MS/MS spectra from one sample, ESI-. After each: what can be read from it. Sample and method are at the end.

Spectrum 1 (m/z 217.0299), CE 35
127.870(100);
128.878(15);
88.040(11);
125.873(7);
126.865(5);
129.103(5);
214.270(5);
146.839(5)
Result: Reads as inorganic or metal-containing ion. Estimated probability 0.80. RT 0.8 min.

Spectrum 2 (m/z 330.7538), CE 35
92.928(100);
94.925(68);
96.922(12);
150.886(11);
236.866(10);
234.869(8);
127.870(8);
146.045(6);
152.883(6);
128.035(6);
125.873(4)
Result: Reads as inorganic or metal-containing ion. Estimated probability 0.80. RT 0.7 min.

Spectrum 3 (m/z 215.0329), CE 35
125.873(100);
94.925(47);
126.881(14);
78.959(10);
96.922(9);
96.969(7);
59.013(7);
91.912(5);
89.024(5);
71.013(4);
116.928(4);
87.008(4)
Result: Reads as inorganic or metal-containing ion. Estimated probability 0.80. RT 0.8 min.

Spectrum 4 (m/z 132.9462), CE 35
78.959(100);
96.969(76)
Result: Reads as inorganic or metal-containing ion. Estimated probability 0.80. RT 0.8 min.

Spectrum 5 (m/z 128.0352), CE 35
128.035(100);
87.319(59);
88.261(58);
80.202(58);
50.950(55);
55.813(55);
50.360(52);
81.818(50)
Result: Ion formula C5H6NO3-; adduct and structure open. Another ion of the same compound would help confirm this. Much of the strong signal is not assigned to this ion. RT 0.8 min.

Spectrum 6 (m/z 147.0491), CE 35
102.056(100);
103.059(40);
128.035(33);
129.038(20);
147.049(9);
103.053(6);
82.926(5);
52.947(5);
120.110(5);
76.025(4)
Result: [M-H]- of C5H9NO4, probably glutamic acid, NC(CCC(=O)O)C(=O)O. Class: Carboxylic acids and derivatives. What was isolated is the M+1 isotope of that ion. Estimated probability 0.83. RT 0.8 min.

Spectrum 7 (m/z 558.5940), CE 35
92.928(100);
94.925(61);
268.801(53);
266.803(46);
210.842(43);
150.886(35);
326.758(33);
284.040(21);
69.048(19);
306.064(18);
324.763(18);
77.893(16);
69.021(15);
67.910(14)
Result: Reads as inorganic or metal-containing ion. Estimated probability 0.80. RT 0.7 min.

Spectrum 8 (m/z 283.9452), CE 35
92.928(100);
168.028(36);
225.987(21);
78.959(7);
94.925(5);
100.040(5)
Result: Reads as inorganic or metal-containing ion. Estimated probability 0.80. RT 0.8 min.

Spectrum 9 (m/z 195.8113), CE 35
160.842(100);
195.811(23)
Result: Reads as inorganic or metal-containing ion. Estimated probability 0.80. RT 0.8 min.

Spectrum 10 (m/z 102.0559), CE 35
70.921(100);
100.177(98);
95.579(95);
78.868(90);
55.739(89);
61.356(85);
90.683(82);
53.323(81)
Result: Best ion formula, uncertain: C4H8NO2-. May be an in-source fragment. Much of the strong signal is not assigned to this ion. RT 0.8 min.

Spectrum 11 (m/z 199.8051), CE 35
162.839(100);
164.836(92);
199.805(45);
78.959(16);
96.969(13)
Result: Reads as inorganic or metal-containing ion. Estimated probability 0.80. RT 0.8 min.

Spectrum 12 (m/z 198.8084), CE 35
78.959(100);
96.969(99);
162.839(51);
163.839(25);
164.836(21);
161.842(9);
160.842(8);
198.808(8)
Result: Reads as inorganic or metal-containing ion. Estimated probability 0.80. RT 0.8 min.

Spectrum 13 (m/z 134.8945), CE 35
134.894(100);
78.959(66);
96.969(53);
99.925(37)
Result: Reads as inorganic or metal-containing ion. Estimated probability 0.80. RT 0.7 min.

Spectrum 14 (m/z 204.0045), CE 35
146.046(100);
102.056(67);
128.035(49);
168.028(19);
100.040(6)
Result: Reads as inorganic or metal-containing ion. This scan alone may not settle the call. Estimated probability 0.78. RT 0.7 min.

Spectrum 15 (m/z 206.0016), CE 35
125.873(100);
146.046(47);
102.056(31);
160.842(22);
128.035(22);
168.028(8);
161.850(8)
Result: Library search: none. Formula: undetermined. RT 0.8 min.

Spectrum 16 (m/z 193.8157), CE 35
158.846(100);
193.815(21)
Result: Reads as inorganic or metal-containing ion. This scan alone may not settle the call. Estimated probability 0.78. RT 0.8 min.

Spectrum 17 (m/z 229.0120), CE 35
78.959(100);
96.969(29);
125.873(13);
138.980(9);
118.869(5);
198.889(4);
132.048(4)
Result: Tentatively Ribose-5-phosphate, O=CC(O)C(O)C(O)COP(=O)(O)O (C5H11O8P, [M-H]-). Estimated probability 0.57. RT 0.8 min.
Possible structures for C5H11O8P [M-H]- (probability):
  0.57 Ribose-5-phosphate, O=CC(O)C(O)C(O)COP(=O)(O)O
  0.08 Ribose 5-phosphate, O=P(O)(O)OCC1OC(O)C(O)C1O
  0.35 something else

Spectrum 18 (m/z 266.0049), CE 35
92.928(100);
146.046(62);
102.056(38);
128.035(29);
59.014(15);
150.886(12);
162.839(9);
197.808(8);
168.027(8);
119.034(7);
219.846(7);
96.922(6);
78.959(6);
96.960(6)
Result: Best ion formula, uncertain: C5H10NNaO8P-. Class: Carboxylic acids and derivatives. Another ion of the same compound would help confirm this. Estimated probability 0.70. RT 0.8 min.

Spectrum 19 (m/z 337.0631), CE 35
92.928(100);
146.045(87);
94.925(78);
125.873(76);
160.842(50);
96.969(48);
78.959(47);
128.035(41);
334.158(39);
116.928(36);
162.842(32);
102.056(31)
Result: Reads as inorganic or metal-containing ion. Estimated probability 0.65. RT 0.8 min.

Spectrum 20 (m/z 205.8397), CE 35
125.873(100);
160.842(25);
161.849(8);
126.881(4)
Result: Reads as inorganic or metal-containing ion. Estimated probability 0.80. RT 0.8 min.

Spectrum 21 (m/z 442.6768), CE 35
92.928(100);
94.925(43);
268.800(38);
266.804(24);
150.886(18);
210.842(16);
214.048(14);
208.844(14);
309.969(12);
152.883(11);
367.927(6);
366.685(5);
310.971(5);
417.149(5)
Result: Reads as inorganic or metal-containing ion. Estimated probability 0.80. RT 0.7 min.

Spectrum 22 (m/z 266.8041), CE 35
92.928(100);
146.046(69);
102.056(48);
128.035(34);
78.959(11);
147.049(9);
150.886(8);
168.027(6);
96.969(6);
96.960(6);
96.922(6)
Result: Reads as salt cluster ion (Cl5Na4-). This scan alone may not settle the call. Estimated probability 0.94. RT 0.7 min.

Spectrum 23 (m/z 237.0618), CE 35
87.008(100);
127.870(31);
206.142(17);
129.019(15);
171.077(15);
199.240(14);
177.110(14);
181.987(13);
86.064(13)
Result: C8H13O8-; most likely C8H14O8 as [M-H]-. No structure assigned. Much of the strong signal is not assigned to this ion. RT 0.8 min.

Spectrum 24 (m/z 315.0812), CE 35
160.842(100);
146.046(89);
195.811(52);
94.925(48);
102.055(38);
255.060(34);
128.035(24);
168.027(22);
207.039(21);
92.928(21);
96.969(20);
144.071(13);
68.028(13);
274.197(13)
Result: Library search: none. Formula: undetermined. Losses from the precursor: C2H4O2 to 255.060. RT 0.8 min.

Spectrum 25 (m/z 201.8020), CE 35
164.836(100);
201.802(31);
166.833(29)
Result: Reads as inorganic or metal-containing ion. This scan alone may not settle the call. Estimated probability 0.78. RT 0.8 min.

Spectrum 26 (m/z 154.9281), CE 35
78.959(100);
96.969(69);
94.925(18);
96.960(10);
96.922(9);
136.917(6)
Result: Reads as inorganic or metal-containing ion. Estimated probability 0.80. RT 0.8 min.

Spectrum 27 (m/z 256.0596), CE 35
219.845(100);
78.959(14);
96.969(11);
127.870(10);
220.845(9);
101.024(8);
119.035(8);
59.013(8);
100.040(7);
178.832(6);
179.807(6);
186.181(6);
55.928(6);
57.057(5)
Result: Best ion formula, uncertain: C8H15ClNO6-. This scan alone may not settle the call. Much of the strong signal is not assigned to this ion. RT 0.8 min.

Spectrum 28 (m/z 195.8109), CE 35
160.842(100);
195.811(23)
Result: Reads as inorganic or metal-containing ion. Estimated probability 0.80. RT 0.7 min.

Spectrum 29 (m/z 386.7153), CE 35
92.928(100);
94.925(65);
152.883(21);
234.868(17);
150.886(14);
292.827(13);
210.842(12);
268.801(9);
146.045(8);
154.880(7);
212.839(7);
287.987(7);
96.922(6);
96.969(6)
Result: Reads as inorganic or metal-containing ion. Estimated probability 0.80. RT 0.7 min.

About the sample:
Organism: Vibrio cholerae
MS platform: Thermo Fusion Orbitrap
Study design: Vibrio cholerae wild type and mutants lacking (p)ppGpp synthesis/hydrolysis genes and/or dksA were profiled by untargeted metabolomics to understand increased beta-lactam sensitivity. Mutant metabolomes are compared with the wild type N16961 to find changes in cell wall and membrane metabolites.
Strain: N16961 background
Material: bacterial cells
Method: rp neg
This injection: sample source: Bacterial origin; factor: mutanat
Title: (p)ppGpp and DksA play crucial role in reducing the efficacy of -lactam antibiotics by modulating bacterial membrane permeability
